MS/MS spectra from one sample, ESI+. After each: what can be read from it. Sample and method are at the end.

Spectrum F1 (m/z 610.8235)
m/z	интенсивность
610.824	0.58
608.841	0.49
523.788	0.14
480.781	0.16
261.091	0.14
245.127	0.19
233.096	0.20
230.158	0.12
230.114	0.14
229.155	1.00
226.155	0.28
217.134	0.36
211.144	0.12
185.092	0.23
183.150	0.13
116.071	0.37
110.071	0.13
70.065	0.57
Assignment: By mass alone: 116.071 C5H10NO2+, 110.071 C5H8N3+, 70.065 C4H8N+. Commonly read as 70.065 (proline immonium), though other structures fit. Formula: undetermined. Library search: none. Retention time: 6.2 min.

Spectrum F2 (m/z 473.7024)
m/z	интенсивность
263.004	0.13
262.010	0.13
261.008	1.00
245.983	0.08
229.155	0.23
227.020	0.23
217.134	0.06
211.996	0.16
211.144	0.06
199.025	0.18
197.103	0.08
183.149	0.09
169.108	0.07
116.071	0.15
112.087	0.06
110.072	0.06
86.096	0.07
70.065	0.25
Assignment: By mass alone: 169.108 C7H13N4O+, 116.071 C5H10NO2+, 112.087 C5H10N3+, 86.096 C5H12N+, 70.065 C4H8N+. Commonly read as 70.065 (proline immonium), though other structures fit. Formula: undetermined. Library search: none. Retention time: 6.9 min.

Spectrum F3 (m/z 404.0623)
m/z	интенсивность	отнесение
404.063	0.08	precursor
387.055	0.07
386.051	0.32	C19H16NO4S2+ loss of H2O
358.057	0.09	C18H16NO3S2+ loss of CH2O2
343.035	0.08
328.011	0.07
310.052	0.06	C17H12NO3S+ loss of C2H6O2S
296.037	0.16	C16H10NO3S+
287.003	0.05	C11H11O5S2+
269.997	0.13
268.994	1.00	C11H9O4S2+
242.001	0.05
240.999	0.61	C10H9O3S2+
225.977	0.05
213.004	0.07	C9H9O2S2+
207.011	0.06	C10H7O3S+
179.015	0.05	C9H7O2S+
118.065	0.17	C8H8N+
Assignment: Best ion formula, uncertain: C19H18NO5S2+. Retention time: 7.6 min.

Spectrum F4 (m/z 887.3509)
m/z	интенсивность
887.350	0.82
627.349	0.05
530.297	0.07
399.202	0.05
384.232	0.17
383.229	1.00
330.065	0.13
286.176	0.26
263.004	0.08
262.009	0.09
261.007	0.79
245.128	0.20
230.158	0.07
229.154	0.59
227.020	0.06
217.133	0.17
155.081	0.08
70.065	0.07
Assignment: By mass alone: 155.081 C7H11N2O2+, 70.065 C4H8N+. Formula: undetermined. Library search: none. Retention time: 7.9 min.

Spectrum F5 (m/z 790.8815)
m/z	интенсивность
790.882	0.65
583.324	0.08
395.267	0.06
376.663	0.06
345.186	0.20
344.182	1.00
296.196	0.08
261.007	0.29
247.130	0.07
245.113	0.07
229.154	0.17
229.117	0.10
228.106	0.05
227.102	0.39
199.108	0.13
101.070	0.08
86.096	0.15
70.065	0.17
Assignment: By mass alone: 101.070 C4H9N2O+, 86.096 C5H12N+, 70.065 C4H8N+. Commonly read as 70.065 (proline immonium), though other structures fit. Formula: undetermined. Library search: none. Retention time: 8.9 min.

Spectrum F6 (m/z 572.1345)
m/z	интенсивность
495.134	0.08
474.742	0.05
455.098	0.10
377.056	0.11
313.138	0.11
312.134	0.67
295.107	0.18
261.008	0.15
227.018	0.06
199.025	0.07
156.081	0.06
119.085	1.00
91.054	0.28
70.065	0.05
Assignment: By mass alone: 156.081 C11H10N+, 119.085 C9H11+, 91.054 C7H7+, 70.065 C4H8N+. Commonly read as 91.054 (benzyl or tropylium), though other structures fit. Candidate ion formulas, none certain: C22H26N3O15+, score 0.19. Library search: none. Retention time: 10.2 min.

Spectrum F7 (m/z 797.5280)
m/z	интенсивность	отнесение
797.529	0.46	precursor
195.003	1.00	C3H9NaO6P+
176.992	0.05	C3H7NaO5P+
Assignment: Best ion formula, uncertain: C42H79NaO10P+. Retention time: 17.9 min.

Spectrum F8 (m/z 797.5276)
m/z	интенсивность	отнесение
797.529	0.34	precursor
603.529	0.04
196.005	0.04
195.002	1.00	C3H9NaO6P+
176.992	0.05	C3H7NaO5P+
95.085	0.03
81.069	0.03
Assignment: Best ion formula, uncertain: C42H79NaO10P+. Retention time: 18.4 min.

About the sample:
Organism or sample type: Burkholderia
Instrument: impact
Extract: solid-phase extraction
Treatment: untreated control
Medium: LB
Time: 24 h
Strain: Burkholderia cenocepacia J2315
Dataset: Burkholderia trimethoprim LB
